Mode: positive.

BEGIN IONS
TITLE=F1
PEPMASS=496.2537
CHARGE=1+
107.0491 100 C7H7O+
108.0524 3
121.0647 3
133.0647 20 C9H9O+
145.0648 2
147.0804 10 C10H11O+
161.0961 5 C11H13O+
173.0962 1
187.1117 24 C13H15O+
188.1151 2
281.1531 18
282.1563 2
299.1633 3
447.3474 1
END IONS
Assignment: Tentatively OCC1OC(OC(CCc2ccc(O)cc2)CC(O)CCc2ccc(O)cc2)C(O)C(O)C1O or a related isomer (C25H34O9, [M+NH4]+). Confidence 0.52. Retention 140 s.
Structure candidates for C25H34O9 [M+NH4]+, most likely first: OCC1OC(OC(CCc2ccc(O)cc2)CC(O)CCc2ccc(O)cc2)C(O)C(O)C1O: 0.52 | OCC1OC(OC(CCc2ccc(O)cc2)C(O)CCCc2ccc(O)cc2)C(O)C(O)C1O: 0.06 | not listed: 0.42

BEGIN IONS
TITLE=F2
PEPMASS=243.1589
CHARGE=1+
71.0494 76 C4H7O+ (C9H16O3 lost)
73.0650 53 C4H9O+ (C9H14O3 lost)
81.0700 36 C6H9+ (C7H14O4 lost)
93.0699 35 C7H9+ (C6H14O4 lost)
95.0855 44 C7H11+ (C6H12O4 lost)
97.0648 75 C6H9O+ (C7H14O3 lost)
99.0804 66 C6H11O+ (C7H12O3 lost)
137.1326 21 C10H17+ (C3H6O4 lost)
147.1168 19 C11H15+ (C2H8O4 lost)
165.1275 36 C11H17O+ (C2H6O3 lost)
183.1019 34 C10H15O3+ (C3H8O lost)
183.1379 73 C11H19O2+ (C2H4O2 lost)
198.1853 100
225.1121 16
END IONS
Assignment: Likely formula C13H22O4 ([M+H]+, ion C13H23O4+). Confidence 0.89. Retention 141 s.

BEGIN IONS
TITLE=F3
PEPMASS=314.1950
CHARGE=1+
95.0855 30 C7H11+
97.0649 17 C6H9O+
99.0440 20 C5H7O2+
107.0491 60 C7H7O+
109.0647 17 C7H9O+
123.0804 18 C8H11O+ (C8H17NO4 lost)
125.0598 21 C7H9O2+ (C9H19NO3 lost)
149.0598 40 C9H9O2+ (C7H19NO3 lost)
155.1068 23 C9H15O2+ (C7H13NO3 lost)
167.0704 18 C9H11O3+ (C7H17NO2 lost)
245.0693 27
249.0908 100
250.0941 65
314.1962 20 precursor
END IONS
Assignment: Tentative composition C16H28NO5+. This scan alone may not settle the call. Confidence 0.74. Retention 141 s.

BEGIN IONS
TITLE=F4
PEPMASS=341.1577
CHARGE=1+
81.0700 4 C6H9+
95.0492 5 C6H7O+
95.0855 4 C7H11+
99.0441 7 C5H7O2+
107.0855 5 C8H11+
109.0648 4 C7H9O+
111.0805 7 C7H11O+
123.0804 5 C8H11O+
125.0960 5 C8H13O+
169.0496 27 C8H9O4+ (C7H17NaO3 lost)
170.0574 18 C8H10O4+•
267.1562 6 C13H24NaO4+ (C2H2O3 lost)
305.1739 5
341.1573 100 precursor
END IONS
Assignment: Tentative composition C15H26NaO7+. The call may need more than this one scan. Confidence 0.55. Retention 143 s.

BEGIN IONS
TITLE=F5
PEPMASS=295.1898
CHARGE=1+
71.0494 33 C4H7O+
93.0699 49 C7H9+
95.0855 60 C7H11+
99.0440 100 C5H7O2+ (C12H20O2 lost)
107.0855 55 C8H11+ (C9H16O4 lost)
109.0648 47 C7H9O+ (C10H18O3 lost)
123.0804 48 C8H11O+ (C9H16O3 lost)
125.0961 65 C8H13O+ (C9H14O3 lost)
133.1011 45 C10H13+ (C7H14O4 lost)
135.0804 66 C9H11O+ (C8H16O3 lost)
159.1169 60 C12H15+ (C5H12O4 lost)
173.1325 46 C13H17+ (C4H10O4 lost)
237.0910 77
267.1011 54
END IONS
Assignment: Likely formula C17H26O4 ([M+H]+, ion C17H27O4+). Confidence 0.80. Retention 144 s.

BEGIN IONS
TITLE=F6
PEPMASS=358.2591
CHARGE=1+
93.0699 28 C7H9+
95.0855 39 C7H11+
99.0440 43 C5H7O2+
107.0855 29 C8H11+
109.0648 33 C7H9O+
111.0805 27 C7H11O+
123.0804 28 C8H11O+
125.0960 30 C8H13O+
135.0803 35 C9H11O+
137.0598 100 C8H9O2+
165.0909 25 C10H13O2+ (C9H23NO3 lost)
277.1796 38 C17H25O3+ (C2H11NO2 lost)
295.1896 43 C17H27O4+ (C2H9NO lost)
305.1739 30
END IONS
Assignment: Tentative composition C19H36NO5+. This scan alone may not settle the call. Confidence 0.80. Retention 144 s.

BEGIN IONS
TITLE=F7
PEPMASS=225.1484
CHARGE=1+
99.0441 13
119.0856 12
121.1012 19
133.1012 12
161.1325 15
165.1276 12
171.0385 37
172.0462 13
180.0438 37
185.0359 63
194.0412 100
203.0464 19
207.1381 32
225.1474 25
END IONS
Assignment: Tentative composition C13H21O3+. Much of the strong signal is not assigned to this ion. Retention 145 s.

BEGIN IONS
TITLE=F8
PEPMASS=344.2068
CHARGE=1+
60.0448 11 C2H6NO+
89.0597 14 C4H9O2+
100.0756 100 C5H10NO+
118.0862 14 C5H12NO2+
133.0648 12 C9H9O+
137.0597 45 C8H9O2+
163.0753 23 C10H11O2+ (C7H19NO4 lost)
163.1117 17 C11H15O+ (C6H15NO5 lost)
181.0495 47 C9H9O4+ (C8H21NO2 lost)
181.1222 19 C11H17O2+ (C6H13NO4 lost)
182.0529 13
191.1065 20
227.1276 20 C12H19O4+ (C5H11NO2 lost)
326.1962 18 C17H28NO5+ (H2O lost)
END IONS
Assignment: Likely formula C17H29NO6 ([M+H]+, ion C17H30NO6+). Confidence 0.84. Retention 146 s.

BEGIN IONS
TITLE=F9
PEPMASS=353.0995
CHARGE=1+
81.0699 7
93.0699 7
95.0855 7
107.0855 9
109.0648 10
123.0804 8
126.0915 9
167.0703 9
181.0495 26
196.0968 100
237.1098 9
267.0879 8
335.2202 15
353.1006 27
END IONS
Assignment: Tentative composition C18H18NaO6+. Another ion of the same compound would help confirm this. Retention 146 s.

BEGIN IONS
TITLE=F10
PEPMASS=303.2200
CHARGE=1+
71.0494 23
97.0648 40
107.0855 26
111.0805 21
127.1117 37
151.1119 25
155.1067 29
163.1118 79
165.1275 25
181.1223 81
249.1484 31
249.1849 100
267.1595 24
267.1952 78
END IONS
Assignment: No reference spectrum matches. Formula: undetermined. Fragments with one fitting formula: 71.0494 C4H7O+. Retention 147 s.

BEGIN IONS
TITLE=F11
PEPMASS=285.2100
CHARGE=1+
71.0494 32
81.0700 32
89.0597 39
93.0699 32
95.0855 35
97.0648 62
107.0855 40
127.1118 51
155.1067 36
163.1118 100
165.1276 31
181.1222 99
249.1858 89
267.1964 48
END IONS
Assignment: Tentative composition C12H30NO6+. What was isolated is the M+1 isotope of that ion. Confidence 0.56. Retention 147 s.

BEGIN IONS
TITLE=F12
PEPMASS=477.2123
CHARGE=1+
71.0494 31 C4H7O+
99.0441 100 C5H7O2+
99.0804 19 C6H11O+
157.1012 18 C12H13+
171.1168 26 C13H15+
185.1325 16 C14H17+
211.0755 17 C14H11O2+
223.0754 21 C15H11O2+
227.1795 28 C17H23+
237.0910 26 C16H13O2+
279.1376 76 C19H19O2+ (C6H14O7 lost)
297.1481 69 C19H21O3+ (C6H12O6 lost)
371.2218 20 C23H31O4+ (C2H2O5 lost)
459.2376 16
END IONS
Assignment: Tentative composition C25H33O9+. Confidence 0.59. Retention 147 s.
Structure candidates for C25H32O9 [M+H]+, most likely first: OCC1OC(OC2CCc3ccc(O)c(c3)-c3cc(ccc3O)CCC(O)C2)C(O)C(O)C1O: 0.19 | not listed: 0.81

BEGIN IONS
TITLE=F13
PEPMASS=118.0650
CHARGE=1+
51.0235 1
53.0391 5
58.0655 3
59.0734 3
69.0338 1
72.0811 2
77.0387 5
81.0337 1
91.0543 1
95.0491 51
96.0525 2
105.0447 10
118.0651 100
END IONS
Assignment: Tentative composition C8H8N+. Retention 148 s.

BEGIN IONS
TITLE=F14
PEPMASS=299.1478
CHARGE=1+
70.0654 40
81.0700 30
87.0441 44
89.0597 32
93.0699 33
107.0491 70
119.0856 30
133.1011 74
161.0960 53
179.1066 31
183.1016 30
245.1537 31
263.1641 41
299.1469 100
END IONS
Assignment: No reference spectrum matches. Formula: undetermined. Neutral losses: C6H12O6 to 119.0856. Fragments with one fitting formula: 133.1011 C10H13+, 119.0856 C9H11+, 93.0699 C7H9+, 89.0597 C4H9O2+, 87.0441 C4H7O2+, 81.0700 C6H9+, 70.0654 C4H8N+. Often a marker: 89.0597 (polyethylene glycol unit), 70.0654 (proline immonium); isomers are possible. Retention 150 s.

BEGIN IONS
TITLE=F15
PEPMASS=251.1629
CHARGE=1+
81.0700 35 C6H9+ (C9H14O3 lost)
93.0699 34 C7H9+ (C8H14O3 lost)
95.0855 38 C7H11+ (C8H12O3 lost)
99.0441 23 C5H7O2+ (C10H16O lost)
105.0699 27 C8H9+ (C7H14O3 lost)
107.0856 31 C8H11+ (C7H12O3 lost)
119.0855 26 C9H11+ (C6H12O3 lost)
123.0804 27 C8H11O+ (C7H12O2 lost)
133.1012 26 C10H13+ (C5H10O3 lost)
145.1012 32 C11H13+ (C4H10O3 lost)
229.0746 55
233.1535 48 C15H21O2+ (H2O lost)
247.0851 24
251.1626 100 precursor
END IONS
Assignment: Likely formula C15H22O3 ([M+H]+, ion C15H23O3+). Confidence 0.76. Retention 152 s.

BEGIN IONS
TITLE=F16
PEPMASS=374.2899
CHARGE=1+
99.0441 77 C5H7O2+
107.0856 44 C8H11+
109.0648 33 C7H9O+
109.1012 40 C8H13+
123.0805 45 C8H11O+
125.0962 41 C8H13O+
135.0805 34 C9H11O+
147.1168 33 C11H15+
149.0963 34 C10H13O+
153.0910 44 C9H13O2+
193.1587 42 C13H21O+ (C7H19NO4 lost)
211.1328 94
275.2000 100 C18H27O2+ (C2H13NO3 lost)
293.2101 95 C18H29O3+ (C2H11NO2 lost)
END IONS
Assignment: Tentative composition C20H40NO5+. This scan alone may not settle the call. Confidence 0.68. Retention 152 s.

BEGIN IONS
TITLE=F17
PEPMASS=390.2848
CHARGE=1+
59.0496 45 C3H7O+
86.0601 20
93.0699 21 C7H9+
99.0440 34 C5H7O2+
104.0706 100
107.0855 30 C8H11+
109.0649 20 C7H9O+
125.0961 34 C8H13O+
143.1068 25 C8H15O2+
149.0233 29 C8H5O3+
273.1847 37 C18H25O2+ (C2H15NO4 lost)
291.1950 37 C18H27O3+ (C2H13NO3 lost)
309.2050 35 C18H29O4+ (C2H11NO2 lost)
327.2159 21 C18H31O5+ (C2H9NO lost)
END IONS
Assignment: Tentative composition C20H40NO6+. The call may need more than this one scan. Confidence 0.62. Retention 152 s.

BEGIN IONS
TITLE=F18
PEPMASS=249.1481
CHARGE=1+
81.0700 14 C6H9+ (C9H12O3 lost)
93.0699 19 C7H9+ (C8H12O3 lost)
99.0441 14 C5H7O2+ (C10H14O lost)
107.0855 17 C8H11+ (C7H10O3 lost)
119.0856 14 C9H11+ (C6H10O3 lost)
131.0856 19 C10H11+ (C5H10O3 lost)
145.1013 20 C11H13+ (C4H8O3 lost)
171.1167 21 C13H15+ (C2H6O3 lost)
173.0962 15 C12H13O+ (C3H8O2 lost)
189.1275 16 C13H17O+ (C2H4O2 lost)
191.1066 23 C12H15O2+ (C3H6O lost)
230.1540 45
231.1377 27 C15H19O2+ (H2O lost)
249.1467 100 precursor
END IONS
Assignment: Ion formula C15H21O3+; adduct and structure open. This scan alone may not settle the call. Confidence 0.98. Retention 153 s.

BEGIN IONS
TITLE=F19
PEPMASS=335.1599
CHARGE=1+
93.0699 4 C7H9+
95.0855 4
99.0441 6 C5H7O2+
107.0855 4
125.0961 4
229.1342 8 C14H17N2O+ (C3H6O4 lost)
243.1129 14 C14H15N2O2+ (C3H8O3 lost)
257.1284 78 C15H17N2O2+ (C2H6O3 lost)
258.1319 5
259.1442 4
285.1230 100 C16H17N2O3+ (CH6O2 lost)
286.1263 8
303.1333 56 C16H19N2O4+ (CH4O lost)
304.1369 5
END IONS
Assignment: Likely formula C17H22N2O5 ([M+H]+, ion C17H23N2O5+). Confidence 0.86. Retention 153 s.

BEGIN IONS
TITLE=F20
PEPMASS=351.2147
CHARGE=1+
81.0701 3 C6H9+
93.0699 3 C7H9+
95.0855 3 C7H11+
99.0441 3 C5H7O2+
107.0855 3 C8H11+
109.0648 6 C7H9O+
123.0804 2 C8H11O+
125.0961 3 C8H13O+
135.0804 2 C9H11O+
235.0941 21 C11H16NaO4+ (C7H16O lost)
277.1040 3
293.1359 6 C14H22NaO5+ (C4H10 lost)
333.2052 3 C18H30NaO4+ (H2O lost)
351.2152 100 precursor
END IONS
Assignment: Tentative composition C18H32NaO5+. Confidence 0.61. Retention 153 s.

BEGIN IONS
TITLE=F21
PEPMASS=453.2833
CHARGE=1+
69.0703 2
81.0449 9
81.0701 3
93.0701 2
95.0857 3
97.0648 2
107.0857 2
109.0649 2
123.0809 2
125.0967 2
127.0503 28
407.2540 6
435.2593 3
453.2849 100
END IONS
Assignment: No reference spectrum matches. Formula: undetermined. Fragments with one fitting formula: 125.0967 C8H13O+, 123.0809 C8H11O+, 107.0857 C8H11+, 95.0857 C7H11+, 93.0701 C7H9+, 81.0701 C6H9+, 81.0449 C4H5N2+, 69.0703 C5H9+. Retention 155 s.

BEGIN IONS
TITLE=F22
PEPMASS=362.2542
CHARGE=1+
81.0700 26 C6H9+
93.0700 23 C7H9+
95.0855 21 C7H11+
99.0441 45 C5H7O2+
107.0855 31 C8H11+
109.0648 27 C7H9O+
121.1012 20 C9H13+
123.0805 28 C8H11O+
125.0961 33 C8H13O+
143.1068 18 C8H15O2+
167.0704 37 C9H11O3+ (C9H25NO3 lost)
273.1848 28 C18H25O2+ (H11NO4 lost)
291.1951 100 C18H27O3+ (H9NO3 lost)
309.2052 43 C18H29O4+ (2 H2O + NH3 lost)
END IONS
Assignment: Tentatively delta14-9-PhytoF, CCC(O)C=CC(O)C1CC(O)C(CCCCCCCC(=O)O)O1 or a related isomer (C18H32O6, [M+NH4]+). Confidence 0.56. Retention 155 s.
Structure candidates for C18H32O6 [M+NH4]+, most likely first: delta14-9-PhytoF, CCC(O)C=CC(O)C1CC(O)C(CCCCCCCC(=O)O)O1: 0.08 | FA 18:2+4O, CCC(O)C1CC(O)C(C=CC(O)CCCCCCCC(=O)O)O1: 0.04 | delta10-13-PhytoF, CCC1OC(C(O)C=CC(O)CCCCCCCC(=O)O)CC1O: 0.03 | not listed: 0.85

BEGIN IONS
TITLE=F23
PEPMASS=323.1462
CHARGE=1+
93.0698 2 C7H9+
95.0855 3 C7H11+
99.0441 3 C5H7O2+
107.0855 3 C8H11+
109.0649 3 C7H9O+
123.0805 2 C8H11O+
125.0961 3 C8H13O+ (C7H11NaO5 lost)
135.0805 4 C9H11O+ (C6H13NaO5 lost)
241.0745 4
259.0851 11
277.0953 5
287.1643 2
305.1747 4
323.1471 100 precursor
END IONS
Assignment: Tentative composition C15H24NaO6+. Another ion of the same compound would help confirm this. Confidence 0.72. Retention 155 s.

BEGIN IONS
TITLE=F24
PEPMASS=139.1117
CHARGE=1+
55.0547 17 C4H7+ (C5H8O lost)
56.9653 100
67.0546 6 C5H7+ (C4H8O lost)
69.0702 95 C5H9+ (C4H6O lost)
79.0544 8 C6H7+ (C3H8O lost)
81.0701 14 C6H9+ (C3H6O lost)
83.0493 8 C5H7O+ (C4H8 lost)
93.0699 20 C7H9+ (C2H6O lost)
95.0855 13 C7H11+ (C2H4O lost)
97.0649 15 C6H9O+ (C3H6 lost)
111.0806 6 C7H11O+ (C2H4 lost)
111.1168 6 C8H15+ (CO lost)
121.1012 12 C9H13+ (H2O lost)
139.1119 33 precursor
END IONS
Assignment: Ion formula C9H15O+; adduct and structure open. Possibly formed in the source. Confidence 1.00. Retention 157 s.

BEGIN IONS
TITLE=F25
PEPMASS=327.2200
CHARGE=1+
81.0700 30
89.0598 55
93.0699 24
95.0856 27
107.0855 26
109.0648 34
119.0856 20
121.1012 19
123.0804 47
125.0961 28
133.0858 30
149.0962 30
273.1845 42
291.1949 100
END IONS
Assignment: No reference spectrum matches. Formula: undetermined. Fragments with one fitting formula: 121.1012 C9H13+, 119.0856 C9H11+, 107.0855 C8H11+, 95.0856 C7H11+, 93.0699 C7H9+, 89.0598 C4H9O2+, 81.0700 C6H9+. Often a marker: 89.0598 (polyethylene glycol unit); isomers are possible. Retention 157 s.

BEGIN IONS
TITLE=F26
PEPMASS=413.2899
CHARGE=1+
81.0700 29 C6H9+
85.0649 33 C5H9O+
93.0699 32 C7H9+
95.0855 33 C7H11+
99.0441 35 C5H7O2+
107.0856 44 C8H11+
109.0649 29 C7H9O+
123.0804 38 C8H11O+
125.0961 100 C8H13O+
127.1117 46 C8H15O+
133.1012 31 C10H13+
155.1067 39 C9H15O2+
165.1275 30 C11H17O+
189.1284 32 C13H17O+
END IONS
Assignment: Tentative composition C23H41O6+. Confidence 0.64. Retention 157 s.

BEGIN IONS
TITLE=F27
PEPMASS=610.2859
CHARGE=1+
69.0338 8 C4H5O+
87.0442 9 C4H7O2+
97.0284 14 C5H5O2+
115.0390 20 C5H7O3+
133.0496 14 C5H9O4+
211.0754 30 C14H11O2+
225.0912 9 C15H13O2+
235.0754 7 C16H11O2+
281.1532 100 C19H21O2+
282.1566 9
299.1640 8 C19H23O3+
305.1528 19 C21H21O2+
323.1641 7 C21H23O3+
347.1646 18
END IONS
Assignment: Tentatively Aceroside III, OCC1(O)COC(OCC2OC(OC3CCCCc4ccc(O)c(c4)Oc4ccc(cc4)CC3)C(O)C(O)C2O)C1O or a related isomer (C30H40O12, [M+NH4]+). Confidence 0.52. Retention 161 s.
Structure candidates for C30H40O12 [M+NH4]+, most likely first: Aceroside III, OCC1(O)COC(OCC2OC(OC3CCCCc4ccc(O)c(c4)Oc4ccc(cc4)CC3)C(O)C(O)C2O)C1O: 0.34 | OCC1(O)COC(OCC2OC(OC3CCCCc4ccc(O)c(c4)Oc4cccc(c4)CC3)C(O)C(O)C2O)C1O: 0.13 | not listed: 0.53

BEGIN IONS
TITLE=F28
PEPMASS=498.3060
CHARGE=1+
161.1325 27 C12H17+
187.1481 45 C14H19+
243.1378 35 C16H19O2+
309.1841 36
315.2312 100 C21H31O2+ (C5H13NO6 lost)
327.1951 40
339.2320 32 C23H31O2+ (C3H13NO6 lost)
357.2425 28 C23H33O3+ (C3H11NO5 lost)
369.2061 43 C23H29O4+ (C3H15NO4 lost)
375.2531 74 C23H35O4+ (C3H9NO4 lost)
385.2377 36 C24H33O4+ (C2H11NO4 lost)
387.2167 39 C23H31O5+ (C3H13NO3 lost)
445.2583 42 C26H37O6+ (2 H2O + NH3 lost)
481.2799 27 C26H41O8+ (NH3 lost)
END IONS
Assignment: Likely formula C26H40O8 ([M+NH4]+, ion C26H44NO8+). Confidence 0.88. Retention 162 s.

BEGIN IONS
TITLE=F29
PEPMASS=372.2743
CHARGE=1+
73.0287 33 C3H5O2+
89.0598 100
95.0855 20 C7H11+
99.0440 45 C5H7O2+
107.0855 22 C8H11+
109.1011 19 C8H13+
125.0962 29 C8H13O+
133.0860 59
133.1010 20 C10H13+
135.0804 36 C9H11O+
147.1169 32 C11H15+
215.1434 21
273.1844 61 C18H25O2+ (C2H13NO3 lost)
291.1949 71 C18H27O3+ (C2H11NO2 lost)
END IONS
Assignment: Tentative composition C20H38NO5+. Confidence 0.59. Retention 162 s.

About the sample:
Source given for the study: environmental samples
Mass spectrometer: Q Exactive
Preparation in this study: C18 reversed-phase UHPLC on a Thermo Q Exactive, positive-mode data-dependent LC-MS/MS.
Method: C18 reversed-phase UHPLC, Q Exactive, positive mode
Project: EMP 500 Metabolomics
